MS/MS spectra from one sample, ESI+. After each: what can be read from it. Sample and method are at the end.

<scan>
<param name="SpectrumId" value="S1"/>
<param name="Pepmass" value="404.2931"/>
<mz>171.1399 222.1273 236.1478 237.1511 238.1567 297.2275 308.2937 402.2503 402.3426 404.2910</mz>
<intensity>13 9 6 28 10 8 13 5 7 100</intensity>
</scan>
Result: Ion formula probably C26H39NNaO+. This ion alone may not settle the call. Observed at 7.5 min.

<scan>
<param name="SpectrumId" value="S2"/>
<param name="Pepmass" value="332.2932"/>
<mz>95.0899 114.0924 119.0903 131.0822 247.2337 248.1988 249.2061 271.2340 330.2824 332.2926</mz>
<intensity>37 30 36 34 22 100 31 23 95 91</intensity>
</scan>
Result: Ion formula probably C20H39NNaO+. This ion alone may not settle the call. Much of the strong signal is not assigned to this ion. Observed at 8.1 min.

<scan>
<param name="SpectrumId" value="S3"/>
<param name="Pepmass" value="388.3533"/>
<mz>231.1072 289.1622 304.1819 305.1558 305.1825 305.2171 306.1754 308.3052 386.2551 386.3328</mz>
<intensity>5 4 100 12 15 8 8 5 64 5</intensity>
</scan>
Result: Ion formula probably C26H46NO+. This scan alone may not settle the call. Much of the strong signal is not assigned to this ion. Observed at 8.8 min.

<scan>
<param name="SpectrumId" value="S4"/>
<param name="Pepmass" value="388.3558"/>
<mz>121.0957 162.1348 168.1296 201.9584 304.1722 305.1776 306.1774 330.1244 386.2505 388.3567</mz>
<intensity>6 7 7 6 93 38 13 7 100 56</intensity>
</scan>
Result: Ion formula probably C26H46NO+. This scan alone may not settle the call. Much of the strong signal is not assigned to this ion. Observed at 8.8 min.

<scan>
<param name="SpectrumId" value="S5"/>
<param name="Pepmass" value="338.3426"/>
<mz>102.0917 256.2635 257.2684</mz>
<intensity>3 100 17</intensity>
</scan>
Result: Tentatively N-cyclohexylhexadecanamide, CCCCCCCCCCCCCCCC(=O)NC1CCCCC1 or a related isomer (C22H43NO, [M+H]+). Observed at 9.0 min.
Chance of each structure for C22H43NO [M+H]+: 0.43 N-cyclohexylhexadecanamide, CCCCCCCCCCCCCCCC(=O)NC1CCCCC1; 0.57 none of these
Peaks: 256.2635 = C16H34NO+ (loss of C6H10)

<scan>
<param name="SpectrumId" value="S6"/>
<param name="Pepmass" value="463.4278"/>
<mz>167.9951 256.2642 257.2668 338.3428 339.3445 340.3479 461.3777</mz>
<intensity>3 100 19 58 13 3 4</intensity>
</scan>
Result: Ion formula probably C29H55N2O2+. Observed at 9.2 min.
Chance of each structure for C29H54N2O2 [M+H]+: 0.31 N-cyclohexyl-N-(cyclohexylcarbamoyl)hexadecanamide, CCCCCCCCCCCCCCCC(=O)N(C(=O)NC1CCCCC1)C1CCCCC1; 0.69 none of these
Peaks: 256.2642 = C16H34NO+; 338.3428 = C22H44NO+

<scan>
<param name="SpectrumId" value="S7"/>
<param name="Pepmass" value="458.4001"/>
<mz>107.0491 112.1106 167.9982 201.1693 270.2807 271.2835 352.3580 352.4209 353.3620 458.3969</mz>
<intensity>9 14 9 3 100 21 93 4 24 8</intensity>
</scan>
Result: Ion formula probably C30H52NO2+. Observed at 9.3 min.
Peaks: 107.0491 = C7H7O+; 112.1106 = C7H14N+; 270.2807 = C17H36NO+; 352.3580 = C23H46NO+; 458.3969 = C30H52NO2+ (precursor)

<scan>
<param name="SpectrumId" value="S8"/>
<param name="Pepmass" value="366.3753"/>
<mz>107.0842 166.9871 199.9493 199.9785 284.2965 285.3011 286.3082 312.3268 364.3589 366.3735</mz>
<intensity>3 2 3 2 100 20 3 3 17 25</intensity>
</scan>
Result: Tentatively N-cyclohexyloctadecanamide, CCCCCCCCCCCCCCCCCC(=O)NC1CCCCC1 or a related isomer (C24H47NO, [M+H]+). Observed at 9.5 min.
Chance of each structure for C24H47NO [M+H]+: 0.62 N-cyclohexyloctadecanamide, CCCCCCCCCCCCCCCCCC(=O)NC1CCCCC1; 0.38 none of these
Peaks: 284.2965 = C18H38NO+ (loss of C6H10); 366.3735 = C24H48NO+ (precursor)

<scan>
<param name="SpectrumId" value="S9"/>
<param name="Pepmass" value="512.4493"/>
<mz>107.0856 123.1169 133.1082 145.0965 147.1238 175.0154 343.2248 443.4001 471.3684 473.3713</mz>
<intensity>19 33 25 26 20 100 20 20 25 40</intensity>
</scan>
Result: Fragments with one fitting formula: 147.1238 C5H15N4O+, 123.1169 C9H15+, 107.0856 C8H11+. Observed at 9.5 min.

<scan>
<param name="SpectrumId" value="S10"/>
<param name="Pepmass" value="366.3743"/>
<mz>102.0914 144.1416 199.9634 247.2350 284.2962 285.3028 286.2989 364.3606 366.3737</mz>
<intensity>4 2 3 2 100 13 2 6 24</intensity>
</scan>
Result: Tentatively N-cyclohexyloctadecanamide, CCCCCCCCCCCCCCCCCC(=O)NC1CCCCC1 or a related isomer (C24H47NO, [M+H]+). Observed at 9.6 min.
Chance of each structure for C24H47NO [M+H]+: 0.63 N-cyclohexyloctadecanamide, CCCCCCCCCCCCCCCCCC(=O)NC1CCCCC1; 0.37 none of these
Peaks: 284.2962 = C18H38NO+ (loss of C6H10); 366.3737 = C24H48NO+ (precursor)

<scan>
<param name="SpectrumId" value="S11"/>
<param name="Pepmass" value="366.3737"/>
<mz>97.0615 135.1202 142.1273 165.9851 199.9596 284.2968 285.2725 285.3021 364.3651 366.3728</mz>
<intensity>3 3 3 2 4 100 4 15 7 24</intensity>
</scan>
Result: The ion is C24H48NO+. This scan alone may not settle the call. Observed at 9.6 min.

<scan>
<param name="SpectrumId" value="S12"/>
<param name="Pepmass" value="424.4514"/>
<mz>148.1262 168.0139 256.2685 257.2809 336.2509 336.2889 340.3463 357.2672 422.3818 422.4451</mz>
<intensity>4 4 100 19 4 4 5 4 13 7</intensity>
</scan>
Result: Ion formula probably C28H58NO+. Much of the strong signal is not assigned to this ion. Observed at 9.7 min.

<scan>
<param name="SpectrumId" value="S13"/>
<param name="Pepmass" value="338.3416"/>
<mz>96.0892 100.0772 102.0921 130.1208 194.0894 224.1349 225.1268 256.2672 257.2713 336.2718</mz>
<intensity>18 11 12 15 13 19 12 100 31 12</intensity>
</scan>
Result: Ion formula probably C22H44NO+. Much of the strong signal is not assigned to this ion. Observed at 9.8 min.

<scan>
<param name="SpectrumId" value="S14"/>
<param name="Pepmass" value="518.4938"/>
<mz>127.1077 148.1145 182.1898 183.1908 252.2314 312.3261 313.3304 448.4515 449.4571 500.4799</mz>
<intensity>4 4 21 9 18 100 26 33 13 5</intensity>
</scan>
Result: Ion formula probably C34H64NO2+. This scan alone may not settle the call. Observed at 9.8 min.
Peaks: 182.1898 = C12H24N+; 252.2314 = C16H30NO+; 312.3261 = C20H42NO+; 448.4515 = C30H58NO+ (loss of C4H6O); 500.4799 = C34H62NO+ (loss of H2O)

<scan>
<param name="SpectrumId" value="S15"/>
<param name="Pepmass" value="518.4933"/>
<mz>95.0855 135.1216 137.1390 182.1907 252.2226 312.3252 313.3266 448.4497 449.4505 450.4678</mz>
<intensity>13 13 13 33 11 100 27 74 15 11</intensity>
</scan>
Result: Ion formula probably C34H64NO2+. Observed at 9.8 min.
Peaks: 95.0855 = C7H11+; 182.1907 = C12H24N+; 312.3252 = C20H42NO+; 448.4497 = C30H58NO+ (loss of C4H6O); 450.4678 = C30H60NO+ (loss of C4H4O)

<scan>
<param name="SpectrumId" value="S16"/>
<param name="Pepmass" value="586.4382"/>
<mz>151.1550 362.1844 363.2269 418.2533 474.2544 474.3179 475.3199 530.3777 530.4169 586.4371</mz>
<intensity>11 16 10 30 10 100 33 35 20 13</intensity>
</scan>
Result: Ion formula probably C36H61NO3P+. This scan alone may not settle the call. Observed at 9.8 min.

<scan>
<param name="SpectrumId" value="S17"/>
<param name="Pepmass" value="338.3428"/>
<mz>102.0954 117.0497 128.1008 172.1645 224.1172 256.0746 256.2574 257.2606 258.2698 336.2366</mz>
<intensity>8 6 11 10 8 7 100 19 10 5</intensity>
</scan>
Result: Ion formula probably C22H44NO+. This scan alone may not settle the call. Much of the strong signal is not assigned to this ion. Observed at 9.8 min.

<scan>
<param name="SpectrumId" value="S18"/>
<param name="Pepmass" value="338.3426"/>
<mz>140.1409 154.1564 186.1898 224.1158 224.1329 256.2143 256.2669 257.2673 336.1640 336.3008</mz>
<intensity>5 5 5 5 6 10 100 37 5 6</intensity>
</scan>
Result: The ion is C22H44NO+. This scan alone may not settle the call. Much of the strong signal is not assigned to this ion. Observed at 9.8 min.

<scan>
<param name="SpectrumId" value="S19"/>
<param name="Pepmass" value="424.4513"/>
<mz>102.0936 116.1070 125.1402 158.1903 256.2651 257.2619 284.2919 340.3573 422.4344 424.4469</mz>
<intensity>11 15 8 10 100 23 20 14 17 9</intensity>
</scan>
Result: Likely N-dodecylhexadecanamide, CCCCCCCCCCCCCCCC(=O)NCCCCCCCCCCCC or a close isomer (C28H57NO, [M+H]+). Observed at 9.8 min.
Chance of each structure for C28H57NO [M+H]+: 0.71 N-dodecylhexadecanamide, CCCCCCCCCCCCCCCC(=O)NCCCCCCCCCCCC; 0.29 none of these
Peaks: 116.1070 = C6H14NO+; 158.1903 = C10H24N+; 256.2651 = C16H34NO+; 284.2919 = C18H38NO+; 340.3573 = C22H46NO+ (loss of C6H12); 424.4469 = C28H58NO+ (precursor)

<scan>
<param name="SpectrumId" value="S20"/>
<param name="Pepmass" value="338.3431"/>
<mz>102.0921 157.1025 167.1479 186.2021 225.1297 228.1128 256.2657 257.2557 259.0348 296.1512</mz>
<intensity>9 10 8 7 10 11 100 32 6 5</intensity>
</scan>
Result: The ion is C22H44NO+. This scan alone may not settle the call. Observed at 9.8 min.

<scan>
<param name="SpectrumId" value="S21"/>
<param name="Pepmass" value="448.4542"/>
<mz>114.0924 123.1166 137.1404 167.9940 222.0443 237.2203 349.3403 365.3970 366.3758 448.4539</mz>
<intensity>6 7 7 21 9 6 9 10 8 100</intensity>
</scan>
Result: Fragments with one fitting formula: 123.1166 C9H15+, 114.0924 C6H12NO+. Observed at 10.0 min.

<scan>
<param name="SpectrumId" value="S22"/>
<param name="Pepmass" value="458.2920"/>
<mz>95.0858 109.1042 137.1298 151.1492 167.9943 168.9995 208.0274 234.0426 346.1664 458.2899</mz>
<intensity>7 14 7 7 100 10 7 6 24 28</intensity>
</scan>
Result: Tentative formulas, best first: C24H44NO5S+, score 0.23. Fragments with one fitting formula: 95.0858 C7H11+. Observed at 10.1 min.

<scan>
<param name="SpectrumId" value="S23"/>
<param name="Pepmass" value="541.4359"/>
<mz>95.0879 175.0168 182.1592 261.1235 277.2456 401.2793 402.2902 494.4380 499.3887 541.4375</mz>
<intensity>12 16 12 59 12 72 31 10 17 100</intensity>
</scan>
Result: Tentative formulas, best first: C34H57N2O3+, score 0.19. Mass differences fit C3H6 to 499.3887. Observed at 10.1 min.

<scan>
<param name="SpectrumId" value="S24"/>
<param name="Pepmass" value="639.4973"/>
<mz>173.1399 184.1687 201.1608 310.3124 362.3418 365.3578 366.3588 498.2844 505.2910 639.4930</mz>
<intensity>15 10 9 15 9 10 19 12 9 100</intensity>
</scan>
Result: Ion formula probably C41H67O5+. This scan alone may not settle the call. Observed at 10.1 min.

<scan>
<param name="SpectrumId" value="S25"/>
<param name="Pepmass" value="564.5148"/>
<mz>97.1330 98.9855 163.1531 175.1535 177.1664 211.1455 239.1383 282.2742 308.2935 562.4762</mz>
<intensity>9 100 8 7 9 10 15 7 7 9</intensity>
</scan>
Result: Tentative formulas, best first: C32H71NO4P+, score 0.09. Observed at 10.1 min.

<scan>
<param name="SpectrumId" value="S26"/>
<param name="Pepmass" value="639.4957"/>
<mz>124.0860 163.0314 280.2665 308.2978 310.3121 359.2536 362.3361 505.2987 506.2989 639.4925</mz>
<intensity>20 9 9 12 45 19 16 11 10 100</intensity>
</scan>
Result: Ion formula probably C41H67O5+. This scan alone may not settle the call. Observed at 10.2 min.

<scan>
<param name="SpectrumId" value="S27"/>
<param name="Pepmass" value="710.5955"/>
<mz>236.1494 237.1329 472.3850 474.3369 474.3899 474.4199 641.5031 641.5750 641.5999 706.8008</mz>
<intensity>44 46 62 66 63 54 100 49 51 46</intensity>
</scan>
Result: Ion formula probably C42H80NO7+. This scan alone may not settle the call. Observed at 10.8 min.

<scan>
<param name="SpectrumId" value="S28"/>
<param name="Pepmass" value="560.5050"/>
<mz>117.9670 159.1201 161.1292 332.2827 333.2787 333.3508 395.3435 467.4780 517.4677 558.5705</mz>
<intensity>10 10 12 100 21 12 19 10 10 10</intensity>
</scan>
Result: Ion formula probably C34H67NNaO3+. This ion alone may not settle the call. Observed at 10.8 min.

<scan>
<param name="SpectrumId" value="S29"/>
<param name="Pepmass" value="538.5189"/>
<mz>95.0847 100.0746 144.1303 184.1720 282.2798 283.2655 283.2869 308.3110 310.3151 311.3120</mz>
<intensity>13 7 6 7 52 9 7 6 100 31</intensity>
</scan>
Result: The ion is C34H68NO3+. Much of the strong signal is not assigned to this ion. Observed at 10.8 min.

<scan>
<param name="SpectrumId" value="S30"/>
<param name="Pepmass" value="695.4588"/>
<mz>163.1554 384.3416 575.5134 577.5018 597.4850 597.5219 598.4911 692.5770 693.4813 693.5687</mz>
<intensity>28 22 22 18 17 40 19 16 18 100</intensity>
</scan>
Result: Mass differences fit H3PO4 to 597.4850. Fragments with one fitting formula: 163.1554 C6H19N4O+. Observed at 10.8 min.

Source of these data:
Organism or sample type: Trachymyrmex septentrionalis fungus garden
Mass spectrometer: maXis
Study design: Fungus gardens of the ant Trachymyrmex septentrionalis were extracted and profiled by LC-MS/MS for metabolomics. Samples are numbered fungus garden extracts with no explicit treatment groups, alongside methanol blanks and standard mixes.
Material: fungus garden
Extract: DCM:MeOH 2:1
Method: C18 UHPLC, maXis Q-TOF ESI
Title: 20180213 NSF FGA metadata MassIVE
Keywords: Fungus-growing Ants, Trachymyrmex septentrionalis
